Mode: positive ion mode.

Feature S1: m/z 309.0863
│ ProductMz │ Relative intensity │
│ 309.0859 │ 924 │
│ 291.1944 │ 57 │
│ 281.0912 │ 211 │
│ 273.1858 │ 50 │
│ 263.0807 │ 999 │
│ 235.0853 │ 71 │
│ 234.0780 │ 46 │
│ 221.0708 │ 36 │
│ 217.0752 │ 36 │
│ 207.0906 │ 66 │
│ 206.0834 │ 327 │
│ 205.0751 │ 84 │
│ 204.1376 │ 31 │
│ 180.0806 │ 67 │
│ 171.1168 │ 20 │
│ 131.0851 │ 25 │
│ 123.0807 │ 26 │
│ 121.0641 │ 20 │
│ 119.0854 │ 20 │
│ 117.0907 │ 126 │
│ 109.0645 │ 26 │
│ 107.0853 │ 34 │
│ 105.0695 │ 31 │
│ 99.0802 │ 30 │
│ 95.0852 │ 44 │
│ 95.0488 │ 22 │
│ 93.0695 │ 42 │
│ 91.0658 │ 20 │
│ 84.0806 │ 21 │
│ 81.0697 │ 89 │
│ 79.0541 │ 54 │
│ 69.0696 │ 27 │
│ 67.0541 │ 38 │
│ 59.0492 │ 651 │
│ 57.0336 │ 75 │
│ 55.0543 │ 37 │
Likely Flazin, O=C(O)c1cc2c([nH]c3ccccc32)c(-c2ccc(CO)o2)n1 (C17H12N2O4, [M+H]+). Likely class: Harmala alkaloids. Estimated probability 0.72. It comes off at 300 s.
Structure candidates for C17H12N2O4 [M+H]+, most likely first: Flazin, O=C(O)c1cc2c([nH]c3ccccc32)c(-c2ccc(CO)o2)n1 0.72; something else 0.28
Fragment ions: m/z 57.0336 C3H5O+; m/z 79.0541 C6H7+; m/z 180.0806 C13H10N+; m/z 205.0751 C14H9N2+; m/z 206.0834 C14H10N2+•; m/z 207.0906 C14H11N2+; m/z 235.0853 C15H11N2O+; m/z 263.0807 C16H11N2O2+; m/z 281.0912 C16H13N2O3+; m/z 309.0859 C17H13N2O4+ (precursor)

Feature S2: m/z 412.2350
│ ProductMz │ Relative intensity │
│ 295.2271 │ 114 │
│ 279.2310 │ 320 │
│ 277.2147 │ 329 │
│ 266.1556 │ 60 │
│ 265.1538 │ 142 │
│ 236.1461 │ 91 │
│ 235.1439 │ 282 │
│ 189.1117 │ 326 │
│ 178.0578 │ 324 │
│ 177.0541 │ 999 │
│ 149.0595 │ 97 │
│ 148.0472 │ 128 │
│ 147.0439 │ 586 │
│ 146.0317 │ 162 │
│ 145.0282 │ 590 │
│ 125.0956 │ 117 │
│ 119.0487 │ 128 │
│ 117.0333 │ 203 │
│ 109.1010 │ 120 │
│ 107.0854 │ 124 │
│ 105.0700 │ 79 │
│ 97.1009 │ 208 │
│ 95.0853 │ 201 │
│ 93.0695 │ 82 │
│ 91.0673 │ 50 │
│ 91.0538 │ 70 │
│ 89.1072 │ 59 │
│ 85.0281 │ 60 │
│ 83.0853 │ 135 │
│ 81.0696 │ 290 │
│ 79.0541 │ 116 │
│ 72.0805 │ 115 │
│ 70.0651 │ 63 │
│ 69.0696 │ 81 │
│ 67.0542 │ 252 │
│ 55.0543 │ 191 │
Ion formula probably C18H38NO7S+. This scan alone may not settle the call. Estimated probability 0.71. It comes off at 300 s.
Fragment ions: m/z 55.0543 C4H7+; m/z 67.0542 C5H7+; m/z 69.0696 C5H9+; m/z 79.0541 C6H7+; m/z 81.0696 C6H9+; m/z 83.0853 C6H11+; m/z 85.0281 C4H5O2+; m/z 91.0538 C7H7+; m/z 93.0695 C7H9+; m/z 95.0853 C7H11+; m/z 97.1009 C7H13+; m/z 105.0700 C8H9+; m/z 107.0854 C8H11+; m/z 109.1010 C8H13+; m/z 117.0333 C8H5O+; m/z 119.0487 C8H7O+; m/z 125.0956 C8H13O+; m/z 145.0282 C9H5O2+; m/z 147.0439 C9H7O2+; m/z 149.0595 C9H9O2+; m/z 177.0541 C10H9O3+; m/z 189.1117 C9H17O4+

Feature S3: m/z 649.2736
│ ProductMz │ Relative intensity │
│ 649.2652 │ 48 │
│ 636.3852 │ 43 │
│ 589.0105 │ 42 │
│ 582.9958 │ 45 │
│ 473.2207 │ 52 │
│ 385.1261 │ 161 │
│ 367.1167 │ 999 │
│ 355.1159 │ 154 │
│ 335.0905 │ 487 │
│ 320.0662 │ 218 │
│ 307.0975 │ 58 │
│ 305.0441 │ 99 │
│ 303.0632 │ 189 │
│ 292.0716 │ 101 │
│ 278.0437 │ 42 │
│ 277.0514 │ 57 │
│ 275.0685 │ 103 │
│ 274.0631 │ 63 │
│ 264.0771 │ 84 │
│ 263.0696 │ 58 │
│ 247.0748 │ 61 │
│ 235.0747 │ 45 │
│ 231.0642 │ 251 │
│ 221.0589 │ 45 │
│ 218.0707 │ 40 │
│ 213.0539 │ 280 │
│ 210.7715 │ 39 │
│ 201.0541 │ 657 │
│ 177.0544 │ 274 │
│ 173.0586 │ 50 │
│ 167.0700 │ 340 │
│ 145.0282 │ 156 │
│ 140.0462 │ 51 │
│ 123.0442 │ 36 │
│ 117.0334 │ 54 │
C35H41N2O10+; most likely C35H40N2O10 as [M+H]+. No structure assigned. Estimated probability 0.83. It comes off at 304 s.
Structure candidates for C35H40N2O10 [M+H]+, most likely first: COc1cc(C=CC(=O)NCCCCNC(=O)C=Cc2cc(OC)c3c(c2)C(CO)C(c2cc(OC)c(O)c(OC)c2)O3)ccc1O (in silico) 0.10; something else 0.90
Fragment ions: m/z 117.0334 C8H5O+; m/z 145.0282 C9H5O2+; m/z 167.0700 C9H11O3+; m/z 173.0586 C11H9O2+; m/z 177.0544 C10H9O3+; m/z 201.0541 C12H9O3+; m/z 213.0539 C13H9O3+; m/z 221.0589 C15H9O2+; m/z 231.0642 C13H11O4+; m/z 235.0747 C16H11O2+; m/z 247.0748 C17H11O2+; m/z 263.0696 C17H11O3+; m/z 292.0716 C18H12O4+•; m/z 320.0662 C19H12O5+•; m/z 335.0905 C20H15O5+; m/z 355.1159 C20H19O6+; m/z 367.1167 C21H19O6+; m/z 385.1261 C21H21O7+; m/z 473.2207 C32H29N2O2+

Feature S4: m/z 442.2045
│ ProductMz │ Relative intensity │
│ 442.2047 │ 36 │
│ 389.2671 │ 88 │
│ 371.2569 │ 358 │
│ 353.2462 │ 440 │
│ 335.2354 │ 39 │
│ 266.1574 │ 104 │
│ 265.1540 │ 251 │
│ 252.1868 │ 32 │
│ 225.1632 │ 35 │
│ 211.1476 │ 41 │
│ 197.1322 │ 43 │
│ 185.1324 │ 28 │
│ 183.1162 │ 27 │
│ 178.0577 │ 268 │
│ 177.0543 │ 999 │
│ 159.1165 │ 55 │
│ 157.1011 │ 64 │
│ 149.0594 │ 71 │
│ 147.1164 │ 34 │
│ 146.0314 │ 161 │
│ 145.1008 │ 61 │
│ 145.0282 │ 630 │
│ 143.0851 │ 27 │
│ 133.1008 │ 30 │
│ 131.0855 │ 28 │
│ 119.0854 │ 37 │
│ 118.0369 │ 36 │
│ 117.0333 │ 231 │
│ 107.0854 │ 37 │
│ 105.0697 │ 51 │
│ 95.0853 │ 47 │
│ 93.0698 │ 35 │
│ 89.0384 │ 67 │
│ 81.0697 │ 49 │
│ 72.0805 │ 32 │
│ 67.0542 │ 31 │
Tentatively Diferuloyl putrescine, COc1cc(C=CC(=O)NCCCCNC(=O)C=Cc2ccc(O)c(OC)c2)ccc1O or a related isomer (C24H28N2O6, [M+H]+). The selected precursor is its M+1 isotope peak. Estimated probability 0.58. It comes off at 304 s.

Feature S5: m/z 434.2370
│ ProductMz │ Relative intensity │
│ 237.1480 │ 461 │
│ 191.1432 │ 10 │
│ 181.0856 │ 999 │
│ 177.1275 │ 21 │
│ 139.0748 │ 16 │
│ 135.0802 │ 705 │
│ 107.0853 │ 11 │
C20H36NO9+; most likely C20H32O9 as [M+NH4]+. No structure assigned. Estimated probability 0.74. It comes off at 305 s.
Fragment ions: m/z 135.0802 C9H11O+; m/z 181.0856 C10H13O3+; m/z 237.1480 C14H21O3+

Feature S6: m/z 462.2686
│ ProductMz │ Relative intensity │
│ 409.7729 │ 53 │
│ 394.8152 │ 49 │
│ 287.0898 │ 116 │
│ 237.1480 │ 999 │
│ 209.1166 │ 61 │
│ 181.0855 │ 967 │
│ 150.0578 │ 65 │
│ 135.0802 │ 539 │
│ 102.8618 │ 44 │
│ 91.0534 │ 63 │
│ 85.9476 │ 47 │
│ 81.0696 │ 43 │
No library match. Candidate ion formulas, none certain: C22H40NO9+ (score 0.75, explains 70%). Assuming C22H40NO9+: fragments: 237.1480 C14H21O3+, 209.1166 C12H17O3+, 181.0855 C10H13O3+, 135.0802 C9H11O+, 91.0534 C7H7+, 81.0696 C6H9+. It comes off at 307 s.

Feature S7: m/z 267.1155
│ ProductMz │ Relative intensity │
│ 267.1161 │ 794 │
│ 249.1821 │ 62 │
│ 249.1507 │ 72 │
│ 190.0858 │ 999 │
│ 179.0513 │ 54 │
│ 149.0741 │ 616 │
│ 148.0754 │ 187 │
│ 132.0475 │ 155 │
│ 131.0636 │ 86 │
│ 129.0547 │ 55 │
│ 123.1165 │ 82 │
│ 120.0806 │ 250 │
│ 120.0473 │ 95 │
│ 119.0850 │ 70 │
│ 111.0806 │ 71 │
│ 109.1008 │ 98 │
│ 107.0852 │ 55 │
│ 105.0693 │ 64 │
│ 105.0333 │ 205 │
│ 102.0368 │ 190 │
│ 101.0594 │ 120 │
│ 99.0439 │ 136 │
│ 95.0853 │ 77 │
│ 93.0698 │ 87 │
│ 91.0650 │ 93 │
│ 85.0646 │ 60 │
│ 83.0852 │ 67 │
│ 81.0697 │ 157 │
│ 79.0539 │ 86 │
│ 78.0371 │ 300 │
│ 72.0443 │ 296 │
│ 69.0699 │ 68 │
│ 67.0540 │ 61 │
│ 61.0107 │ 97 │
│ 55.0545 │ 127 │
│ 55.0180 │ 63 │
[M+H]+ of C13H18N2O2S; best candidate, uncertain: 3-[(2-phenylacetyl)amino]-N-(2-sulfanylethyl)propanamide, O=C(CCNC(=O)Cc1ccccc1)NCCS. Estimated probability 0.69. It comes off at 307 s.
Structure candidates for C13H18N2O2S [M+H]+, most likely first: 3-[(2-phenylacetyl)amino]-N-(2-sulfanylethyl)propanamide, O=C(CCNC(=O)Cc1ccccc1)NCCS 0.69; something else 0.31
Fragment ions: m/z 55.0180 C3H3O+; m/z 55.0545 C4H7+; m/z 61.0107 C2H5S+; m/z 67.0540 C5H7+; m/z 69.0699 C5H9+; m/z 72.0443 C3H6NO+; m/z 78.0371 C2H8NS+; m/z 79.0539 C6H7+; m/z 81.0697 C6H9+; m/z 83.0852 C6H11+; m/z 85.0646 C5H9O+; m/z 93.0698 C7H9+; m/z 95.0853 C7H11+; m/z 99.0439 C5H7O2+; m/z 101.0594 C5H9O2+; m/z 102.0368 C4H8NS+; m/z 105.0333 C7H5O+; m/z 105.0693 C8H9+; m/z 107.0852 C8H11+; m/z 109.1008 C8H13+; m/z 111.0806 C7H11O+; m/z 119.0850 C9H11+; m/z 120.0473 C4H10NOS+; m/z 120.0806 C8H10N+; m/z 123.1165 C9H15+; m/z 131.0636 C5H11N2S+; m/z 132.0475 C5H10NOS+; m/z 148.0754 C9H10NO+; m/z 149.0741 C5H13N2OS+; m/z 179.0513 C10H11OS+; m/z 190.0858 C11H12NO2+; m/z 267.1161 C13H19N2O2S+ (precursor)

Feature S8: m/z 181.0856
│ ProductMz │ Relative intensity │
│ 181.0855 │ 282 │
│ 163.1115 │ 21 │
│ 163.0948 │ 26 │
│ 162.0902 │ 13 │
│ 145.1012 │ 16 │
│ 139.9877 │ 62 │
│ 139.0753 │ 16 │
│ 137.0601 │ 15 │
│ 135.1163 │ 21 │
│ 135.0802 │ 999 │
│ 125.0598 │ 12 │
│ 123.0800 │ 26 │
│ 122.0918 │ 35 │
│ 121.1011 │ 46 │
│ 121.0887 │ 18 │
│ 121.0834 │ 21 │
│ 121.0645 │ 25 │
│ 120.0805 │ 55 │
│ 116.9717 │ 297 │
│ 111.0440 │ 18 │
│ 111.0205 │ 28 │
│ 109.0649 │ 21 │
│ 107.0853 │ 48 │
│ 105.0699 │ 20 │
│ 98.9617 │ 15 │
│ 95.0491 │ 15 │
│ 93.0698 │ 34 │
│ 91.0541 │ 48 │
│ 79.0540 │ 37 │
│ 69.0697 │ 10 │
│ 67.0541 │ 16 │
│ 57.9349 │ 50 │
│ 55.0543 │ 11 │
C10H13O3+; most likely C10H12O3 as [M+H]+. No structure assigned. Estimated probability 0.82. It comes off at 309 s.
Fragment ions: m/z 91.0541 C7H7+; m/z 107.0853 C8H11+; m/z 135.0802 C9H11O+; m/z 181.0855 C10H13O3+ (precursor)

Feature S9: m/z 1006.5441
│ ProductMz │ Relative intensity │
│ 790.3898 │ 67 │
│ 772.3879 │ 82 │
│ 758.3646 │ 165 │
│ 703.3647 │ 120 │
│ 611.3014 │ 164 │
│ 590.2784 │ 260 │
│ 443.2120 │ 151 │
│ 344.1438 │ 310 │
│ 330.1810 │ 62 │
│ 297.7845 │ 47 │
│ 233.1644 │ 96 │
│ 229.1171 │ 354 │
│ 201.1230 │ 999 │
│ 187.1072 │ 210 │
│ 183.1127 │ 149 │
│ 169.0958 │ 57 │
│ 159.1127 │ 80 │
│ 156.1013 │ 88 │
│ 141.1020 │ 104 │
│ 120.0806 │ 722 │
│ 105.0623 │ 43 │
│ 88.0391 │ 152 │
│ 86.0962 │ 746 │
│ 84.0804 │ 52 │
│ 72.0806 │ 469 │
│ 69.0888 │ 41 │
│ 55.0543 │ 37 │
C47H76N9O15+; most likely C47H75N9O15 as [M+H]+. No structure assigned. Estimated probability 0.72. It comes off at 309 s.
Fragment ions: m/z 72.0806 C4H10N+; m/z 84.0804 C5H10N+; m/z 86.0962 C5H12N+; m/z 88.0391 C3H6NO2+; m/z 120.0806 C8H10N+; m/z 141.1020 C7H13N2O+; m/z 156.1013 C8H14NO2+; m/z 159.1127 C7H15N2O2+; m/z 183.1127 C9H15N2O2+; m/z 187.1072 C8H15N2O3+; m/z 201.1230 C9H17N2O3+; m/z 229.1171 C10H17N2O4+; m/z 233.1644 C14H21N2O+; m/z 330.1810 C18H24N3O3+

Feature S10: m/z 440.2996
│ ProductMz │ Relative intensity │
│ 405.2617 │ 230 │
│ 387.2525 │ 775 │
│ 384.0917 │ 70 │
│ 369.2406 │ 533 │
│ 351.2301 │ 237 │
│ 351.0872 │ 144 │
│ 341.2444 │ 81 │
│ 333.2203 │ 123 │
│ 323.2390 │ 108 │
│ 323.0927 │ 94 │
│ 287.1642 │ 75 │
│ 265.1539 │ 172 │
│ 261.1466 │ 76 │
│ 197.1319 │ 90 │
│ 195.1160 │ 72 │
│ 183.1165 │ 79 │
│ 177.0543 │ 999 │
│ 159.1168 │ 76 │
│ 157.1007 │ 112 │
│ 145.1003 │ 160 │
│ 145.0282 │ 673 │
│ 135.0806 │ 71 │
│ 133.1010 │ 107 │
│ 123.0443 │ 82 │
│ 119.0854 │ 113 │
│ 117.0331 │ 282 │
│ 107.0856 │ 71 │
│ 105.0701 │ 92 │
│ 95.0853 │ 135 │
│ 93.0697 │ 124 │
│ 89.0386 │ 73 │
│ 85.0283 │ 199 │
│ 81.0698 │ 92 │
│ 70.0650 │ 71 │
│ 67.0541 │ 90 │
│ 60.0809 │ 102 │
C24H42NO6+; most likely C24H38O6 as [M+NH4]+. No structure assigned. Likely class: Steroids and steroid derivatives. This scan alone may not settle the call. Estimated probability 0.90. It comes off at 309 s.
Structure candidates for C24H38O6 [M+NH4]+, most likely first: CC(CCC(=O)O)C1CCC2C3C(O)CC4CC(O)CCC4(C)C3C(=O)C(O)C12C 0.08; CC(CCC(=O)O)C1CCC2C3C(O)CC4CC(O)CCC4(C)C3CC(=O)OC12C 0.06; CC(CCC(=O)O)C1CCC2C3C(O)C(=O)C4CC(O)CCC4(C)C3CC(O)C12C 0.03; CC(CC(O)C(=O)O)C1CCC2C3C(O)CC4CC(=O)CCC4(C)C3CC(O)C12C (in silico) 0.03; CC(CCC(=O)O)C1CCC2C3C(O)CC4CC(O)CCC4(C)C3(O)CC(=O)C12C 0.03; something else 0.77
Fragment ions: m/z 67.0541 C5H7+; m/z 81.0698 C6H9+; m/z 85.0283 C4H5O2+; m/z 89.0386 C7H5+; m/z 93.0697 C7H9+; m/z 95.0853 C7H11+; m/z 105.0701 C8H9+; m/z 107.0856 C8H11+; m/z 117.0331 C8H5O+; m/z 119.0854 C9H11+; m/z 123.0443 C7H7O2+; m/z 133.1010 C10H13+; m/z 135.0806 C9H11O+; m/z 145.0282 C9H5O2+; m/z 145.1003 C11H13+; m/z 157.1007 C12H13+; m/z 159.1168 C12H15+; m/z 177.0543 C10H9O3+; m/z 183.1165 C14H15+; m/z 195.1160 C15H15+; m/z 197.1319 C15H17+; m/z 351.2301 C24H31O2+; m/z 369.2406 C24H33O3+; m/z 387.2525 C24H35O4+; m/z 405.2617 C24H37O5+

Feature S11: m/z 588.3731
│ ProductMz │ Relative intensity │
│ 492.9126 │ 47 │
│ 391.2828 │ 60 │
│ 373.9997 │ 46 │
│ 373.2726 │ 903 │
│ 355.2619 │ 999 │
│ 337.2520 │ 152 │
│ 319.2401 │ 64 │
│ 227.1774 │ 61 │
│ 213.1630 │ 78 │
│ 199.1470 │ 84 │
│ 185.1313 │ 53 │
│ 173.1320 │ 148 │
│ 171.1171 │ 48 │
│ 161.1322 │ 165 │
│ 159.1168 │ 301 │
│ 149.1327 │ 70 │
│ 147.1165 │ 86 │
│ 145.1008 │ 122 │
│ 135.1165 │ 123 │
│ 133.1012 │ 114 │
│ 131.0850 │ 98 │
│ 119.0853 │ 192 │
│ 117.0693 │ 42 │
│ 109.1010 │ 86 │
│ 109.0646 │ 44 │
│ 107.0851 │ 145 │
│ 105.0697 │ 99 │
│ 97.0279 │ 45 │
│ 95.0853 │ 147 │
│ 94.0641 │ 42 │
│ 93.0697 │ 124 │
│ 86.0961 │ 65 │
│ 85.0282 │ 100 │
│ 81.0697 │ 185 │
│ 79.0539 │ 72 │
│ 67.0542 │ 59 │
C30H54NO10+; most likely C30H50O10 as [M+NH4]+. No structure assigned. Some main peaks are unassigned, so the spectrum may be mixed. It comes off at 313 s.

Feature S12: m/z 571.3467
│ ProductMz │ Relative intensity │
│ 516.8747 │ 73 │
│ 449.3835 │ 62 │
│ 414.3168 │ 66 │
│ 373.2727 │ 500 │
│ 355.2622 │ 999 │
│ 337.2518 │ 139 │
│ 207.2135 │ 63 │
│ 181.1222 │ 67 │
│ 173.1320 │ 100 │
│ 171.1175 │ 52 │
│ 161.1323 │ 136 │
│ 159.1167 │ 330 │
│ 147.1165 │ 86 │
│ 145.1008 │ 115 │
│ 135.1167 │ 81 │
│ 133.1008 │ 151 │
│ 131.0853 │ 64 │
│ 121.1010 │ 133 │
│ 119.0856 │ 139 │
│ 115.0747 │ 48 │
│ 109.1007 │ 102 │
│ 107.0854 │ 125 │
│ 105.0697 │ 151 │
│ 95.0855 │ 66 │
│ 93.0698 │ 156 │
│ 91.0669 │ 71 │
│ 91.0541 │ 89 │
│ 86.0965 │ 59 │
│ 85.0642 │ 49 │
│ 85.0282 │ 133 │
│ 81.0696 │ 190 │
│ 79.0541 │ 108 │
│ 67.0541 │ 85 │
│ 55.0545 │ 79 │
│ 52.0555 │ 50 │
C30H51O10+; most likely C30H50O10 as [M+H]+. No structure assigned. Estimated probability 0.92. It comes off at 314 s.
Structure candidates for C30H50O10 [M+H]+, most likely first: CC(CCC(=O)O)C1CCC2C3C(O)C(O)C4CC(OC5OC(CO)C(O)C(O)C5O)CCC4(C)C3CCC12C 0.10; CC(CCC(=O)O)C1CCC2C3C(O)C(OC4OC(CO)C(O)C(O)C4O)C4CC(O)CCC4(C)C3CCC12C (in silico) 0.06; something else 0.84
Fragment ions: m/z 55.0545 C4H7+; m/z 67.0541 C5H7+; m/z 79.0541 C6H7+; m/z 81.0696 C6H9+; m/z 85.0282 C4H5O2+; m/z 85.0642 C5H9O+; m/z 91.0541 C7H7+; m/z 93.0698 C7H9+; m/z 95.0855 C7H11+; m/z 105.0697 C8H9+; m/z 107.0854 C8H11+; m/z 109.1007 C8H13+; m/z 115.0747 C6H11O2+; m/z 119.0856 C9H11+; m/z 121.1010 C9H13+; m/z 131.0853 C10H11+; m/z 133.1008 C10H13+; m/z 135.1167 C10H15+; m/z 145.1008 C11H13+; m/z 147.1165 C11H15+; m/z 159.1167 C12H15+; m/z 161.1323 C12H17+; m/z 173.1320 C13H17+; m/z 181.1222 C11H17O2+; m/z 373.2727 C24H37O3+

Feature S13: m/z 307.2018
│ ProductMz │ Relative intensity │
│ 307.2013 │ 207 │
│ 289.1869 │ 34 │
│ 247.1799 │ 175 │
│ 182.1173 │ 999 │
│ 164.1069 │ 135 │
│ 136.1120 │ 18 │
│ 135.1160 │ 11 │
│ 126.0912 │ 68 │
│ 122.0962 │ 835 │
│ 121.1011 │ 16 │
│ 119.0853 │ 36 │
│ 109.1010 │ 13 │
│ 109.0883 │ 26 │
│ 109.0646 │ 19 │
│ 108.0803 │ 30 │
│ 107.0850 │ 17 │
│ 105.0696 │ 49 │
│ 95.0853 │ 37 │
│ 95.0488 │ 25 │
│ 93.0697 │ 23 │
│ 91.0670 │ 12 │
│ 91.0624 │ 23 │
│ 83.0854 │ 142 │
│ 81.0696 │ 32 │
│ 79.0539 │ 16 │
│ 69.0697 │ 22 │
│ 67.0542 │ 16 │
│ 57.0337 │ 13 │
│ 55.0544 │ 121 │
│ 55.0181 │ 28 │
Ion formula probably C17H27N2O3+. Estimated probability 0.51. It comes off at 315 s.
Fragment ions: m/z 55.0544 C4H7+; m/z 83.0854 C6H11+; m/z 105.0696 C8H9+; m/z 122.0962 C8H12N+; m/z 126.0912 C7H12NO+; m/z 164.1069 C10H14NO+; m/z 182.1173 C10H16NO2+; m/z 247.1799 C15H23N2O+; m/z 307.2013 C17H27N2O3+ (precursor)

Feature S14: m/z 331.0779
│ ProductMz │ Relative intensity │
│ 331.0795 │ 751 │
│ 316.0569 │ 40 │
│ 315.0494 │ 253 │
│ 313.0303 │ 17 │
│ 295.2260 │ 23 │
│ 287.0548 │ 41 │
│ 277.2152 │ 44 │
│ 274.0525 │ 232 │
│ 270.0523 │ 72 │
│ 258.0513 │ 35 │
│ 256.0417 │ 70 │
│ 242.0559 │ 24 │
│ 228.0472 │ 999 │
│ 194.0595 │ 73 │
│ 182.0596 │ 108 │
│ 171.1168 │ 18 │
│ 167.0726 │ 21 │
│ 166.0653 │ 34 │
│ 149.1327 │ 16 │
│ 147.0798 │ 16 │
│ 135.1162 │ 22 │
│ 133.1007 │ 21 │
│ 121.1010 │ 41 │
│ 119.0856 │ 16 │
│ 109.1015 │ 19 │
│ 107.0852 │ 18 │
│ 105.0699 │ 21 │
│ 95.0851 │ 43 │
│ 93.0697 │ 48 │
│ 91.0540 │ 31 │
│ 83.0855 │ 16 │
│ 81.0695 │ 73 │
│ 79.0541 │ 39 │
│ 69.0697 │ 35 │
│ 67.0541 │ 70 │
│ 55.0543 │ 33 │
Ion formula probably C21H15O2S+. May be an in-source fragment. Some main peaks are unassigned, so the spectrum may be mixed. It comes off at 315 s.

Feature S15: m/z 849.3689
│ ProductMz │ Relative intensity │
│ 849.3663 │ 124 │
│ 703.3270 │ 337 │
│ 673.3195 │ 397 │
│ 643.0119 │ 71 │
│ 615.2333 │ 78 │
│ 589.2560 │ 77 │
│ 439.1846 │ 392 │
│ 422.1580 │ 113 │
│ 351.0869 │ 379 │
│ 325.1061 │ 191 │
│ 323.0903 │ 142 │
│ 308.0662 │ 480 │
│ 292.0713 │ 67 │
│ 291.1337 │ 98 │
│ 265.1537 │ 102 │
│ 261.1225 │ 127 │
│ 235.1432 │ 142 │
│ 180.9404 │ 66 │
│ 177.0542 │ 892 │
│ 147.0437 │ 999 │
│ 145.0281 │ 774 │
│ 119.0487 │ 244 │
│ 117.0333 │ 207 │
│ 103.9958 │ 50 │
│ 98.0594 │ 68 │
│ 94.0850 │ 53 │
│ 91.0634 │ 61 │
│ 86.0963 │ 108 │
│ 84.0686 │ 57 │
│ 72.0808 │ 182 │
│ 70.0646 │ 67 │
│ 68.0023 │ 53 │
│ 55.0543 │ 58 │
C47H53N4O11+; most likely C47H52N4O11 as [M+H]+. No structure assigned. Estimated probability 0.83. It comes off at 316 s.
Fragment ions: m/z 55.0543 C4H7+; m/z 70.0646 C4H8N+; m/z 72.0808 C4H10N+; m/z 86.0963 C5H12N+; m/z 98.0594 C5H8NO+; m/z 117.0333 C8H5O+; m/z 119.0487 C8H7O+; m/z 145.0281 C9H5O2+; m/z 147.0437 C9H7O2+; m/z 177.0542 C10H9O3+; m/z 235.1432 C13H19N2O2+; m/z 261.1225 C14H17N2O3+; m/z 265.1537 C14H21N2O3+; m/z 291.1337 C15H19N2O4+; m/z 292.0713 C16H10N3O3+; m/z 308.0662 C16H10N3O4+; m/z 323.0903 C19H15O5+; m/z 325.1061 C19H17O5+; m/z 422.1580 C24H24NO6+; m/z 439.1846 C24H27N2O6+; m/z 615.2333 C34H35N2O9+; m/z 849.3663 C47H53N4O11+ (precursor)

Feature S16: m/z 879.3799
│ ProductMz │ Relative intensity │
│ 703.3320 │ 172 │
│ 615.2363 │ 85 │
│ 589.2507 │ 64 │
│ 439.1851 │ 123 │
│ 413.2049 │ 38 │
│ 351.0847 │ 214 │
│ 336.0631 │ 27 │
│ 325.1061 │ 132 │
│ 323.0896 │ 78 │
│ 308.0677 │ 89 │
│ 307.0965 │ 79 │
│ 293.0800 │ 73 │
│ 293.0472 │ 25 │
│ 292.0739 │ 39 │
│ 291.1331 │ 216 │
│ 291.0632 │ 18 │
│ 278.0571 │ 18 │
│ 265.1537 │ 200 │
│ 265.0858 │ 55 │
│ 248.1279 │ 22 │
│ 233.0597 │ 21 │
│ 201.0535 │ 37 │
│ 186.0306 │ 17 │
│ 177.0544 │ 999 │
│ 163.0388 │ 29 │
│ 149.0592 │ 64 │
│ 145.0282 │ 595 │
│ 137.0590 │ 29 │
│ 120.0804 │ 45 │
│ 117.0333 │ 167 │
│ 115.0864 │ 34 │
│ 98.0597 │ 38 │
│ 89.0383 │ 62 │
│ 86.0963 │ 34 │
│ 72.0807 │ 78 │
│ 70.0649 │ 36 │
C48H55N4O12+; most likely C48H54N4O12 as [M+H]+. No structure assigned. Estimated probability 0.86. It comes off at 316 s.
Fragment ions: m/z 72.0807 C4H10N+; m/z 89.0383 C7H5+; m/z 117.0333 C8H5O+; m/z 120.0804 C8H10N+; m/z 145.0282 C9H5O2+; m/z 149.0592 C9H9O2+; m/z 177.0544 C10H9O3+; m/z 265.0858 C17H13O3+; m/z 265.1537 C14H21N2O3+; m/z 291.1331 C15H19N2O4+; m/z 293.0800 C18H13O4+; m/z 325.1061 C19H17O5+; m/z 351.0847 C20H15O6+; m/z 439.1851 C24H27N2O6+; m/z 615.2363 C39H35O7+; m/z 703.3320 C38H47N4O9+

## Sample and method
Species: Mus musculus
Instrument: Q Exactive
Sample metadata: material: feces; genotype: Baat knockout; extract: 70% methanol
Dataset: BAAT knockout mouse metabolome
MassIVE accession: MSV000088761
